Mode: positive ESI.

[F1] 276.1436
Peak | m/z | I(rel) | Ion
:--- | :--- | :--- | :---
1 | 69.034 | 0.078 | C4H5O+
2 | 70.066 | 0.078 | C4H8N+
3 | 72.081 | 0.112 | C4H10N+
4 | 81.034 | 0.091 | C5H5O+
5 | 84.045 | 0.387 | C4H6NO+
6 | 84.081 | 0.760 | C5H10N+
7 | 85.029 | 0.167 | C4H5O2+
8 | 86.097 | 0.678 | C5H12N+
9 | 87.032 | 0.107 | 
10 | 88.039 | 0.411 | C3H6NO2+
11 | 97.028 | 0.209 | C5H5O2+
12 | 98.097 | 0.070 | C6H12N+
13 | 102.055 | 0.202 | C4H8NO2+
14 | 112.039 | 0.101 | C5H6NO2+
15 | 120.081 | 0.079 | C8H10N+
16 | 127.039 | 0.172 | C6H7O3+
17 | 128.107 | 0.078 | C7H14NO+
18 | 129.102 | 0.661 | 
19 | 130.050 | 0.314 | C5H8NO3+
20 | 130.086 | 0.357 | C6H12NO2+
21 | 132.102 | 0.398 | C6H14NO2+
22 | 143.058 | 0.174 | 
23 | 144.102 | 0.175 | C7H14NO2+
24 | 147.077 | 0.085 | 
25 | 147.113 | 0.260 | 
26 | 148.061 | 0.164 | C5H10NO4+
27 | 161.069 | 0.166 | 
28 | 164.107 | 0.076 | C10H14NO+
29 | 210.113 | 0.115 | C11H16NO3+ loss of CH6O3
30 | 212.128 | 0.329 | C11H18NO3+ loss of CH2O2 + H2O
31 | 230.139 | 1.000 | C11H20NO4+ loss of CH2O2
32 | 231.143 | 0.064 | 
33 | 240.135 | 0.092 | 
34 | 248.149 | 0.104 | C11H22NO5+ loss of CO
35 | 258.132 | 0.785 | 
36 | 276.143 | 0.701 | C12H22NO6+ (precursor)
Annotation: Best ion formula, uncertain: C12H22NO6+. Confidence 0.80. Eluted at 0.4 min.

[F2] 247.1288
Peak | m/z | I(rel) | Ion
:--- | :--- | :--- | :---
1 | 56.050 | 0.027 | 
2 | 60.081 | 0.024 | 
3 | 70.066 | 0.372 | C4H8N+
4 | 72.081 | 0.379 | C4H10N+
5 | 73.084 | 0.022 | 
6 | 74.060 | 0.027 | 
7 | 83.061 | 0.025 | 
8 | 84.045 | 0.107 | C4H6NO+
9 | 84.081 | 0.231 | C5H10N+
10 | 85.029 | 0.165 | C4H5O2+
11 | 86.097 | 1.000 | C5H12N+
12 | 98.984 | 0.188 | 
13 | 102.055 | 0.023 | 
14 | 103.039 | 0.030 | 
15 | 110.071 | 0.058 | 
16 | 118.086 | 0.076 | C5H12NO2+
17 | 120.081 | 0.026 | 
18 | 129.102 | 0.149 | 
19 | 130.050 | 0.052 | C5H8NO3+
20 | 130.086 | 0.144 | C6H12NO2+
21 | 133.061 | 0.043 | C4H9N2O3+
22 | 147.077 | 0.055 | C5H11N2O3+
23 | 147.113 | 0.155 | C6H15N2O2+
24 | 148.061 | 0.057 | C5H10NO4+ loss of C5H9NO
25 | 173.021 | 0.059 | 
26 | 175.119 | 0.024 | 
27 | 183.113 | 0.116 | C9H15N2O2+ loss of CH2O2 + H2O
28 | 189.076 | 0.023 | 
29 | 228.136 | 0.058 | 
30 | 229.118 | 0.060 | C10H17N2O4+ loss of H2O
31 | 230.139 | 0.022 | 
32 | 247.131 | 0.033 | C10H19N2O5+ (precursor)
Annotation: C10H19N2O5+; most likely C10H18N2O5 as [M+H]+. No structure assigned. Confidence 0.95. Eluted at 0.4 min.
Structure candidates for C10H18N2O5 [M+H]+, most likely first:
- Ile-Asp, CCC(C)C(N)C(=O)NC(CC(=O)O)C(=O)O: 0.13
- Leu-Asp, CC(C)CC(N)C(=O)NC(CC(=O)O)C(=O)O: 0.11
- Asp-Ile, CCC(C)C(NC(=O)C(N)CC(=O)O)C(=O)O: 0.07
- other: 0.69

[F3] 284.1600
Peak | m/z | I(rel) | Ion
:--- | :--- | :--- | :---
1 | 70.066 | 1.000 | C4H8N+
2 | 72.081 | 0.032 | 
3 | 74.060 | 0.092 | C3H8NO+
4 | 84.045 | 0.031 | 
5 | 84.081 | 0.040 | C5H10N+
6 | 86.097 | 0.088 | C5H12N+
7 | 110.071 | 0.285 | C5H8N3+
8 | 116.071 | 0.639 | C5H10NO2+
9 | 120.081 | 0.031 | 
10 | 122.069 | 0.023 | 
11 | 129.103 | 0.023 | 
12 | 136.076 | 0.107 | C8H10NO+
13 | 141.102 | 0.682 | C7H13N2O+
14 | 152.057 | 0.089 | 
15 | 153.041 | 0.022 | 
16 | 156.077 | 0.041 | C6H10N3O2+
17 | 165.055 | 0.021 | 
18 | 169.097 | 0.573 | C8H13N2O2+
19 | 170.101 | 0.020 | 
20 | 182.081 | 0.043 | C9H12NO3+
21 | 185.092 | 0.029 | 
22 | 187.108 | 0.225 | C8H15N2O3+ loss of C5H7NO
23 | 237.994 | 0.035 | 
24 | 249.099 | 0.025 | 
25 | 284.162 | 0.055 | C13H22N3O4+ (precursor)
Annotation: [M+H]+ of C13H21N3O4; a weak lead is Pro-Ala-Pro, CC(NC(=O)C1CCCN1)C(=O)N1CCCC1C(=O)O or something close to it. Confidence 0.66. Eluted at 0.4 min.
Structure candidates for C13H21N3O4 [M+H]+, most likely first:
- Pro-Ala-Pro, CC(NC(=O)C1CCCN1)C(=O)N1CCCC1C(=O)O: 0.66
- other: 0.34

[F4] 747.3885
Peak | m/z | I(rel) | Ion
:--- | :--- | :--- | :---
1 | 70.066 | 0.050 | C4H8N+
2 | 72.081 | 0.832 | C4H10N+
3 | 81.895 | 0.031 | 
4 | 84.045 | 0.061 | C4H6NO+
5 | 84.081 | 0.544 | C5H10N+
6 | 86.097 | 1.000 | C5H12N+
7 | 101.107 | 0.033 | 
8 | 102.055 | 0.404 | C4H8NO2+
9 | 117.066 | 0.040 | C4H9N2O2+
10 | 129.102 | 0.672 | 
11 | 130.050 | 0.049 | C5H8NO3+
12 | 130.086 | 0.345 | C6H12NO2+
13 | 140.971 | 0.028 | 
14 | 145.061 | 0.250 | C5H9N2O3+
15 | 147.113 | 0.326 | C6H15N2O2+
16 | 159.076 | 0.066 | C6H11N2O3+
17 | 165.903 | 0.028 | 
18 | 185.165 | 0.729 | C10H21N2O+
19 | 187.072 | 0.153 | 
20 | 209.093 | 0.120 | C10H13N2O3+
21 | 213.160 | 0.300 | C11H21N2O2+
22 | 226.119 | 0.186 | C10H16N3O3+
23 | 227.105 | 0.037 | 
24 | 240.136 | 0.058 | 
25 | 244.130 | 0.038 | 
26 | 245.077 | 0.058 | C9H13N2O6+
27 | 245.114 | 0.067 | C10H17N2O5+
28 | 262.140 | 0.589 | C10H20N3O5+
29 | 269.186 | 0.054 | C14H25N2O3+
30 | 274.104 | 0.197 | C10H16N3O6+
31 | 373.173 | 0.140 | 
32 | 389.131 | 0.148 | 
33 | 448.204 | 0.072 | 
34 | 535.235 | 0.140 | 
35 | 671.770 | 0.038 | 
36 | 747.388 | 0.335 | C31H55N8O13+ (precursor)
Annotation: [M+H]+ of C31H54N8O13; a weak lead is CC(C)CC(NC(=O)C(N)C(C)C)C(=O)NC(CO)C(=O)NCC(=O)NC(CCC(=O)O)C(=O)NC(CC(=O)O)C(=O)NC(CCCCN)C(=O)O or something close to it. Confidence 0.52. Eluted at 0.4 min.
Structure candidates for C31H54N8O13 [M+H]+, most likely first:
- CC(C)CC(NC(=O)C(N)C(C)C)C(=O)NC(CO)C(=O)NCC(=O)NC(CCC(=O)O)C(=O)NC(CC(=O)O)C(=O)NC(CCCCN)C(=O)O: 0.33
- other: 0.67

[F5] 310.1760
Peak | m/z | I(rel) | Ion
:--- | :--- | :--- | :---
1 | 56.050 | 0.025 | 
2 | 70.066 | 0.872 | C4H8N+
3 | 72.081 | 0.138 | C4H10N+
4 | 74.060 | 0.027 | 
5 | 83.061 | 0.031 | 
6 | 84.045 | 0.122 | C4H6NO+
7 | 84.081 | 0.285 | C5H10N+
8 | 86.097 | 0.098 | C5H12N+
9 | 88.039 | 0.041 | C3H6NO2+
10 | 91.054 | 0.034 | 
11 | 98.060 | 0.177 | C5H8NO+
12 | 102.055 | 0.050 | C4H8NO2+
13 | 110.071 | 0.045 | C5H8N3+
14 | 116.071 | 0.238 | C5H10NO2+
15 | 119.049 | 0.049 | C8H7O+
16 | 126.055 | 0.229 | C6H8NO2+
17 | 128.071 | 0.036 | 
18 | 129.103 | 0.123 | 
19 | 130.050 | 0.062 | C5H8NO3+
20 | 130.086 | 0.100 | C6H12NO2+
21 | 136.076 | 0.854 | C8H10NO+
22 | 147.044 | 0.026 | 
23 | 147.077 | 0.058 | C5H11N2O3+
24 | 147.113 | 0.077 | C6H15N2O2+
25 | 148.061 | 0.063 | C5H10NO4+
26 | 165.055 | 0.022 | 
27 | 167.118 | 0.064 | C9H15N2O+
28 | 182.081 | 0.038 | 
29 | 195.113 | 0.139 | C10H15N2O2+
30 | 213.124 | 1.000 | C10H17N2O3+ loss of C5H7NO
31 | 214.127 | 0.049 | 
32 | 225.124 | 0.035 | 
33 | 247.108 | 0.037 | 
34 | 292.130 | 0.037 | 
35 | 293.113 | 0.023 | 
36 | 310.176 | 0.391 | C15H24N3O4+ (precursor)
Annotation: [M+H]+ of C15H23N3O4; probably Pro-Pro-Pro, O=C(O)C1CCCN1C(=O)C1CCCN1C(=O)C1CCCN1 or a near isomer. Confidence 0.71. Eluted at 0.4 min.
Structure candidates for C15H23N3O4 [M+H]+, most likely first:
- Pro-Pro-Pro, O=C(O)C1CCCN1C(=O)C1CCCN1C(=O)C1CCCN1: 0.71
- other: 0.29

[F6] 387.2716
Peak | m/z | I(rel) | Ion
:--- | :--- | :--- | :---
1 | 60.056 | 0.107 | 
2 | 70.065 | 0.592 | C4H8N+
3 | 72.081 | 0.494 | C4H10N+
4 | 84.045 | 0.262 | C4H6NO+
5 | 84.081 | 0.304 | C5H10N+
6 | 86.097 | 0.759 | C5H12N+
7 | 88.039 | 0.068 | C3H6NO2+
8 | 101.072 | 0.139 | C4H9N2O+
9 | 110.071 | 0.166 | C5H8N3+
10 | 112.087 | 0.070 | C5H10N3+
11 | 114.055 | 0.074 | C5H8NO2+
12 | 115.087 | 0.088 | C5H11N2O+
13 | 116.071 | 0.181 | C5H10NO2+
14 | 129.066 | 0.068 | C5H9N2O2+
15 | 129.102 | 0.389 | 
16 | 130.050 | 0.142 | C5H8NO3+
17 | 130.086 | 0.139 | C6H12NO2+
18 | 133.061 | 0.124 | C4H9N2O3+
19 | 142.098 | 0.064 | C6H12N3O+
20 | 147.077 | 0.143 | C5H11N2O3+
21 | 147.113 | 0.158 | C6H15N2O2+
22 | 157.134 | 0.147 | C8H17N2O+
23 | 158.093 | 0.184 | C6H12N3O2+
24 | 164.082 | 0.086 | C8H10N3O+
25 | 175.119 | 0.848 | C6H15N4O2+
26 | 185.129 | 0.180 | C9H17N2O2+
27 | 185.165 | 0.260 | C10H21N2O+
28 | 187.071 | 0.105 | C7H11N2O4+
29 | 196.145 | 0.122 | C10H18N3O+
30 | 197.129 | 0.096 | C10H17N2O2+
31 | 204.098 | 0.138 | C7H14N3O4+
32 | 213.160 | 0.097 | C11H21N2O2+
33 | 258.145 | 0.062 | C11H20N3O4+
34 | 272.172 | 0.062 | C11H22N5O3+
35 | 370.246 | 0.082 | C17H32N5O4+ loss of NH3
36 | 387.273 | 1.000 | C17H35N6O4+ (precursor)
Annotation: [M+H]+ of C17H34N6O4; a weak lead is isoleucylvalylarginine, CCC(C)C(N)C(=O)NC(C(=O)NC(CCCN=C(N)N)C(=O)O)C(C)C or something close to it. Confidence 0.52. Eluted at 0.4 min.
Structure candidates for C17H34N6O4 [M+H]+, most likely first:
- isoleucylvalylarginine, CCC(C)C(N)C(=O)NC(C(=O)NC(CCCN=C(N)N)C(=O)O)C(C)C: 0.19
- leucylvalylarginine, CC(C)CC(N)C(=O)NC(C(=O)NC(CCCNC(=N)N)C(=O)O)C(C)C: 0.08
- valylleucylarginine, CC(C)CC(NC(=O)C(N)C(C)C)C(=O)NC(CCCN=C(N)N)C(=O)O: 0.05
- VIR, CCC(C)C(NC(=O)C(N)C(C)C)C(=O)NC(CCCN=C(N)N)C(=O)O: 0.05
- other: 0.63

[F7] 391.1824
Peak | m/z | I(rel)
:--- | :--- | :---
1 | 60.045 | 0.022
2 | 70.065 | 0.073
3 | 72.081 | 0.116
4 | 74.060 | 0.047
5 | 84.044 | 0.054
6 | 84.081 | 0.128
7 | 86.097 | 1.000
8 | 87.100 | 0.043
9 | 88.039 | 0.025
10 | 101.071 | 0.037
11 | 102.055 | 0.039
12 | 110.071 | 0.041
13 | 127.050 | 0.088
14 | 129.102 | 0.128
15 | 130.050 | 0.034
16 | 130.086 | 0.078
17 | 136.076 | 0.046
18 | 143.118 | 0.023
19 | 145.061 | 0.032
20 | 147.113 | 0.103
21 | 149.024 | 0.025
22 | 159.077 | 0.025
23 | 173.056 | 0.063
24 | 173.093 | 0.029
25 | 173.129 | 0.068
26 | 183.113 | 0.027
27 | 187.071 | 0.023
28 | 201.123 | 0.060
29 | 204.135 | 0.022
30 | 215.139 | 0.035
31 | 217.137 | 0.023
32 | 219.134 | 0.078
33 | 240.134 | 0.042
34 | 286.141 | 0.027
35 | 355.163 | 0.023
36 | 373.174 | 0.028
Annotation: Ranked ion formulas (unconfirmed): C15H27N4O8+, score 0.54. The first would be C15H26N4O8 as [M+H]+. Assuming C15H27N4O8+: fragments: 240.134 C11H18N3O3+, 219.134 C9H19N2O4+, 201.123 C9H17N2O3+, 173.129 C8H17N2O2+, 173.056 C6H9N2O4+, 147.113 C6H15N2O2+, 136.076 C8H10NO+, 130.086 C6H12NO2+, 127.050 C5H7N2O2+, 110.071 C5H8N3+, 86.097 C5H12N+, 84.081 C5H10N+, 84.044 C4H6NO+, 74.060 C3H8NO+, 72.081 C4H10N+, 70.065 C4H8N+. Eluted at 0.4 min.

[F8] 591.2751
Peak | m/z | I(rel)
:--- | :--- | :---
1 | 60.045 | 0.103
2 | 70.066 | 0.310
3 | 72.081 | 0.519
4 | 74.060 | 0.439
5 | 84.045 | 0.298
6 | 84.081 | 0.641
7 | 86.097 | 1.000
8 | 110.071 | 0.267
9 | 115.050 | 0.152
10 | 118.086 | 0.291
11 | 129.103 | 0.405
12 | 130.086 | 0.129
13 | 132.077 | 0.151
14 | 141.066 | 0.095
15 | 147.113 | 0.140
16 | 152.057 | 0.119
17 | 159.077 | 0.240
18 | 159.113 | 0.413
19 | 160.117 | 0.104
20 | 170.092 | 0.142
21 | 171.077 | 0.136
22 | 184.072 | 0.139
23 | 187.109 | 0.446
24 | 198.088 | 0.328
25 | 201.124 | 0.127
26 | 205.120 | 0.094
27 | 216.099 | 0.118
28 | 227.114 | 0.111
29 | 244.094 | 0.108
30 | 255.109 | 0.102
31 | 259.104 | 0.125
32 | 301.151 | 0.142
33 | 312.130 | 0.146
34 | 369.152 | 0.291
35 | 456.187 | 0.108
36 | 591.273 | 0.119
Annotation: Low-mass fragments fit 171.077 C7H11N2O3+, 170.092 C7H12N3O2+, 159.113 C7H15N2O2+, 159.077 C6H11N2O3+, 147.113 C6H15N2O2+, 141.066 C6H9N2O2+, 130.086 C6H12NO2+, 118.086 C5H12NO2+, 115.050 C4H7N2O2+, 110.071 C5H8N3+, 86.097 C5H12N+, 84.081 C5H10N+, 84.045 C4H6NO+, 74.060 C3H8NO+, 72.081 C4H10N+, 70.066 C4H8N+, 60.045 C2H6NO+. Commonly read as 110.071 (histidine immonium), 84.081 (lysine or pipecolate immonium), 84.045 (glutamate or glutamine fragment), though other structures fit. Eluted at 0.4 min.

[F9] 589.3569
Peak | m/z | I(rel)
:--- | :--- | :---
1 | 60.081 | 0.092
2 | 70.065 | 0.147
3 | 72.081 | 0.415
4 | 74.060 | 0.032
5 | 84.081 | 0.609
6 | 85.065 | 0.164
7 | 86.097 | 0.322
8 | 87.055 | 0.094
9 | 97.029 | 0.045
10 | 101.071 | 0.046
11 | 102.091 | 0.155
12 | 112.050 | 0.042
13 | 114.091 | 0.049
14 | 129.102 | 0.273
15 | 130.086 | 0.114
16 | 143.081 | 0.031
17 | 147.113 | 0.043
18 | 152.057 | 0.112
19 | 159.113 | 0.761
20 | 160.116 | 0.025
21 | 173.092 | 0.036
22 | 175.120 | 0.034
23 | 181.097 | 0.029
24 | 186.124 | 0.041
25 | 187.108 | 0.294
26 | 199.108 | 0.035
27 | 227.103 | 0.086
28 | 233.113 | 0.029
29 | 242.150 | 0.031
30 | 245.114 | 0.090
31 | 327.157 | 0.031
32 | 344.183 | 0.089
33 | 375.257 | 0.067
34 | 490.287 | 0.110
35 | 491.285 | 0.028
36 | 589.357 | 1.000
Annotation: Low-mass fragments fit 159.113 C7H15N2O2+, 147.113 C6H15N2O2+, 114.091 C6H12NO+, 112.050 C4H6N3O+, 102.091 C5H12NO+, 101.071 C4H9N2O+, 97.029 C5H5O2+, 87.055 C3H7N2O+, 86.097 C5H12N+, 85.065 C5H9O+, 84.081 C5H10N+, 72.081 C4H10N+, 70.065 C4H8N+, 60.081 C3H10N+. Commonly read as 86.097 (leucine or isoleucine immonium), 84.081 (lysine or pipecolate immonium), 70.065 (proline immonium), though other structures fit. Ranked ion formulas (unconfirmed): C26H49N6O9+, score 0.09. Eluted at 0.4 min.

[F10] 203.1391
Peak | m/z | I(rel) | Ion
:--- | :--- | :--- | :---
1 | 60.045 | 0.023 | 
2 | 60.081 | 0.063 | C3H10N+
3 | 70.066 | 0.162 | C4H8N+
4 | 74.060 | 0.024 | 
5 | 84.045 | 0.064 | C4H6NO+
6 | 84.081 | 0.097 | C5H10N+
7 | 85.029 | 0.405 | C4H5O2+
8 | 86.097 | 1.000 | C5H12N+
9 | 87.100 | 0.030 | 
10 | 88.087 | 0.044 | 
11 | 112.112 | 0.072 | C7H14N+ loss of C2H5NO3
12 | 116.071 | 0.068 | C5H10NO2+ loss of C4H9NO
13 | 126.055 | 0.031 | 
14 | 129.102 | 0.053 | 
15 | 129.139 | 0.080 | C7H17N2+ loss of C2H2O3
16 | 130.065 | 0.021 | 
17 | 130.087 | 0.088 | C6H12NO2+ loss of C3H7NO
18 | 138.055 | 0.025 | 
19 | 145.050 | 0.049 | 
20 | 147.113 | 0.021 | 
21 | 157.076 | 0.119 | 
22 | 158.129 | 0.031 | 
Annotation: C9H19N2O3+; most likely C9H18N2O3 as [M+H]+. No structure assigned. Confidence 0.79. Eluted at 0.4 min.

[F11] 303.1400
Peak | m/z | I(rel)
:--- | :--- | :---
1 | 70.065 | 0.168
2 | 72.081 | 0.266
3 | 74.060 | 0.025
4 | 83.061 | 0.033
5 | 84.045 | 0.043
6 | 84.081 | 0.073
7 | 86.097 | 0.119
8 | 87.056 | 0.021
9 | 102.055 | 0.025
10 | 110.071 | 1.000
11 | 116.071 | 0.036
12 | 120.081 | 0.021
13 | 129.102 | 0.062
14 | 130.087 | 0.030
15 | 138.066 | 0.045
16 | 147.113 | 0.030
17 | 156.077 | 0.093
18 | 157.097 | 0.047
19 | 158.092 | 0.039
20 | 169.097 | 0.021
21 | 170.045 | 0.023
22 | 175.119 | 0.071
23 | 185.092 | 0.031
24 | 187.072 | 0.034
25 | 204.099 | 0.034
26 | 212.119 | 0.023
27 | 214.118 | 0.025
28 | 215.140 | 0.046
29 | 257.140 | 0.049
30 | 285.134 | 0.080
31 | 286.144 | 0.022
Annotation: Low-mass fragments fit 156.077 C6H10N3O2+, 110.071 C5H8N3+, 86.097 C5H12N+, 84.081 C5H10N+, 72.081 C4H10N+, 70.065 C4H8N+. Commonly read as 110.071 (histidine immonium), 70.065 (proline immonium), though other structures fit. Eluted at 0.4 min.

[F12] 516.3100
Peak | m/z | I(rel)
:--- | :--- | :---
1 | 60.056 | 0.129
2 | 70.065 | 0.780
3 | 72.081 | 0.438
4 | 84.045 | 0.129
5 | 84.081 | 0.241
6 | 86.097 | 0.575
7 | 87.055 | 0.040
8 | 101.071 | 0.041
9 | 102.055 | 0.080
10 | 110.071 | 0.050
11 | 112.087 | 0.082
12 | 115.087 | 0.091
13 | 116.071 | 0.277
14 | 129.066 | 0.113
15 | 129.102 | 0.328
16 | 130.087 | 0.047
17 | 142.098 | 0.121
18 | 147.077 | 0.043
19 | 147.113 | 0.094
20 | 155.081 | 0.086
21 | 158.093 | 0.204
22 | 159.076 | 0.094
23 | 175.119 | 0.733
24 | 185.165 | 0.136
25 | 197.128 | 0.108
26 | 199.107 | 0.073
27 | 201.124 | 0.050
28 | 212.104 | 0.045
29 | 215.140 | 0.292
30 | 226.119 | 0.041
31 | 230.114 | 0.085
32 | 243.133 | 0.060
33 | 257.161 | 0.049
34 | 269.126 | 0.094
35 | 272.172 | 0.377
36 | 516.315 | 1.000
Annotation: Low-mass fragments fit 159.076 C6H11N2O3+, 147.113 C6H15N2O2+, 147.077 C5H11N2O3+, 142.098 C6H12N3O+, 130.087 C6H12NO2+, 129.066 C5H9N2O2+, 116.071 C5H10NO2+, 115.087 C5H11N2O+, 112.087 C5H10N3+, 110.071 C5H8N3+, 102.055 C4H8NO2+, 101.071 C4H9N2O+, 87.055 C3H7N2O+, 86.097 C5H12N+, 84.081 C5H10N+, 84.045 C4H6NO+, 72.081 C4H10N+, 70.065 C4H8N+. Commonly read as 86.097 (leucine or isoleucine immonium), 84.081 (lysine or pipecolate immonium), 84.045 (glutamate or glutamine fragment), though other structures fit. Eluted at 0.4 min.

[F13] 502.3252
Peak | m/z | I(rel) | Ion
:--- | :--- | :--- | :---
1 | 70.066 | 0.388 | C4H8N+
2 | 72.081 | 0.639 | C4H10N+
3 | 74.060 | 0.103 | C3H8NO+
4 | 84.044 | 0.203 | C4H6NO+
5 | 84.081 | 0.474 | C5H10N+
6 | 86.097 | 1.000 | C5H12N+
7 | 87.055 | 0.040 | 
8 | 101.071 | 0.218 | C4H9N2O+
9 | 102.055 | 0.147 | C4H8NO2+
10 | 110.071 | 0.051 | C5H8N3+
11 | 115.087 | 0.040 | 
12 | 117.102 | 0.043 | C5H13N2O+
13 | 129.066 | 0.107 | C5H9N2O2+
14 | 129.102 | 0.768 | 
15 | 130.050 | 0.047 | C5H8NO3+
16 | 130.086 | 0.123 | C6H12NO2+
17 | 147.077 | 0.055 | C5H11N2O3+
18 | 147.113 | 0.252 | C6H15N2O2+
19 | 158.093 | 0.052 | C6H12N3O2+
20 | 171.077 | 0.044 | C7H11N2O3+
21 | 173.128 | 0.127 | C8H17N2O2+
22 | 175.120 | 0.184 | C6H15N4O2+
23 | 183.150 | 0.097 | C10H19N2O+
24 | 186.124 | 0.152 | C8H16N3O2+
25 | 187.072 | 0.047 | C7H11N2O4+
26 | 187.109 | 0.051 | C8H15N2O3+
27 | 199.181 | 0.299 | C11H23N2O+
28 | 200.139 | 0.051 | C9H18N3O2+
29 | 211.145 | 0.111 | C11H19N2O2+
30 | 214.119 | 0.045 | C9H16N3O3+
31 | 227.103 | 0.041 | C10H15N2O4+
32 | 227.175 | 0.059 | C12H23N2O2+
33 | 240.135 | 0.042 | C11H18N3O3+
34 | 258.144 | 0.261 | C11H20N3O4+
35 | 276.155 | 0.152 | C11H22N3O5+
36 | 502.325 | 0.813 | C23H44N5O7+ (precursor)
Annotation: C23H44N5O7+; most likely C23H43N5O7 as [M+H]+. No structure assigned. Confidence 0.90. Eluted at 0.5 min.

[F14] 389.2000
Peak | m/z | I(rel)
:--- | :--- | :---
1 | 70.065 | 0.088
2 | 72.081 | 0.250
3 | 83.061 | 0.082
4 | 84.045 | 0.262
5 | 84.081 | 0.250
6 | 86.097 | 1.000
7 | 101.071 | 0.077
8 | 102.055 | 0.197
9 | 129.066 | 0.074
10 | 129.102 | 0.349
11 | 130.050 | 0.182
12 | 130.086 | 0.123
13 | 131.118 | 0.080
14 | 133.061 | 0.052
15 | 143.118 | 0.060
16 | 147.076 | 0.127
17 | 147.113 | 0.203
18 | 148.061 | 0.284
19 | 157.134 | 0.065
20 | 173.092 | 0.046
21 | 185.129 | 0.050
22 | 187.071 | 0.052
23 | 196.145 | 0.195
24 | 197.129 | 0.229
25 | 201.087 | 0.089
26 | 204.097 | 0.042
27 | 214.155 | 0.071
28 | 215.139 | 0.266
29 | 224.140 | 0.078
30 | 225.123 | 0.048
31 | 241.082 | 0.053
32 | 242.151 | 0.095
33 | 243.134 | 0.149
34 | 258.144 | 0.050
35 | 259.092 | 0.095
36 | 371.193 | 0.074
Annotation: Low-mass fragments fit 157.134 C8H17N2O+, 147.113 C6H15N2O2+, 147.076 C5H11N2O3+, 131.118 C6H15N2O+, 130.086 C6H12NO2+, 130.050 C5H8NO3+, 129.066 C5H9N2O2+, 102.055 C4H8NO2+, 101.071 C4H9N2O+, 86.097 C5H12N+, 84.081 C5H10N+, 84.045 C4H6NO+, 83.061 C4H7N2+, 72.081 C4H10N+, 70.065 C4H8N+. Commonly read as 86.097 (leucine or isoleucine immonium), 84.081 (lysine or pipecolate immonium), 84.045 (glutamate or glutamine fragment), though other structures fit. Ranked ion formulas (unconfirmed): C14H30N4NaO7+, score 0.12. Eluted at 0.5 min.

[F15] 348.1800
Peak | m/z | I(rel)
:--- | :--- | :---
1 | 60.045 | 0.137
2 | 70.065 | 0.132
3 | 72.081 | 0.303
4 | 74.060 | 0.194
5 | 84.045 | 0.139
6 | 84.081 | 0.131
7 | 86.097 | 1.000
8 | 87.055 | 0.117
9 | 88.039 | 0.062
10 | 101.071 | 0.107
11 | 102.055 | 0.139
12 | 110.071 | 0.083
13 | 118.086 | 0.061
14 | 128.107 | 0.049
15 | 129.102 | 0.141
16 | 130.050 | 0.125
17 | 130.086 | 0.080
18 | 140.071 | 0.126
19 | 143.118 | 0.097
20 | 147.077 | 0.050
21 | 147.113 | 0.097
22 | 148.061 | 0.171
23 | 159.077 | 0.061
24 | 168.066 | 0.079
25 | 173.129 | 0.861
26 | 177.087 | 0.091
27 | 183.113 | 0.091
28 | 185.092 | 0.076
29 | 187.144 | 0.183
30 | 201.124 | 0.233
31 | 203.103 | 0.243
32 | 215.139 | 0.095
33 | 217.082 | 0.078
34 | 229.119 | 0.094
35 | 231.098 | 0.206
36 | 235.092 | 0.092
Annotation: Low-mass fragments fit 173.129 C8H17N2O2+, 168.066 C8H10NO3+, 159.077 C6H11N2O3+, 147.113 C6H15N2O2+, 147.077 C5H11N2O3+, 143.118 C7H15N2O+, 140.071 C7H10NO2+, 130.086 C6H12NO2+, 130.050 C5H8NO3+, 118.086 C5H12NO2+, 110.071 C5H8N3+, 102.055 C4H8NO2+, 101.071 C4H9N2O+, 88.039 C3H6NO2+, 87.055 C3H7N2O+, 86.097 C5H12N+, 84.081 C5H10N+, 84.045 C4H6NO+, 74.060 C3H8NO+, 72.081 C4H10N+, 70.065 C4H8N+, 60.045 C2H6NO+. Commonly read as 86.097 (leucine or isoleucine immonium), though other structures fit. Eluted at 0.5 min.

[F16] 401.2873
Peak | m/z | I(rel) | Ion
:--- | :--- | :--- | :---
1 | 60.056 | 0.084 | 
2 | 70.066 | 0.850 | C4H8N+
3 | 72.081 | 0.474 | C4H10N+
4 | 84.045 | 0.175 | C4H6NO+
5 | 84.081 | 0.254 | C5H10N+
6 | 86.097 | 0.924 | C5H12N+
7 | 98.984 | 0.421 | 
8 | 101.071 | 0.060 | C4H9N2O+
9 | 102.055 | 0.056 | C4H8NO2+
10 | 110.071 | 0.082 | C5H8N3+
11 | 115.087 | 0.095 | C5H11N2O+
12 | 116.071 | 0.138 | C5H10NO2+
13 | 129.102 | 0.309 | 
14 | 130.050 | 0.090 | C5H8NO3+
15 | 130.086 | 0.075 | C6H12NO2+
16 | 147.076 | 0.138 | C5H11N2O3+
17 | 147.113 | 0.074 | C6H15N2O2+
18 | 155.011 | 1.000 | 
19 | 155.082 | 0.034 | 
20 | 156.077 | 0.147 | C6H10N3O2+
21 | 156.113 | 0.068 | C7H14N3O+
22 | 158.093 | 0.131 | C6H12N3O2+
23 | 169.097 | 0.060 | C8H13N2O2+
24 | 173.021 | 0.136 | 
25 | 175.119 | 0.645 | C6H15N4O2+
26 | 186.124 | 0.138 | C8H16N3O2+
27 | 187.108 | 0.506 | C8H15N2O3+
28 | 188.111 | 0.094 | 
29 | 199.180 | 0.122 | C11H23N2O+
30 | 211.037 | 0.095 | 
31 | 229.047 | 0.113 | 
32 | 234.977 | 0.068 | 
33 | 245.114 | 0.031 | 
34 | 247.059 | 0.060 | 
35 | 271.176 | 0.073 | C12H23N4O3+
36 | 401.287 | 0.773 | C18H37N6O4+ (precursor)
Annotation: Ion formula C18H37N6O4+; adduct and structure open. This scan alone may not settle the call. Confidence 0.98. Eluted at 0.5 min.

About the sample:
Species: Mus musculus
Mass spectrometer: Q Exactive
Sample metadata: method: reverse phase C18, positive ESI, Q Exactive; material: ileum; extract: methanol-water (1:1)
Title: ABX 3D Mouse Plates 1-16
MassIVE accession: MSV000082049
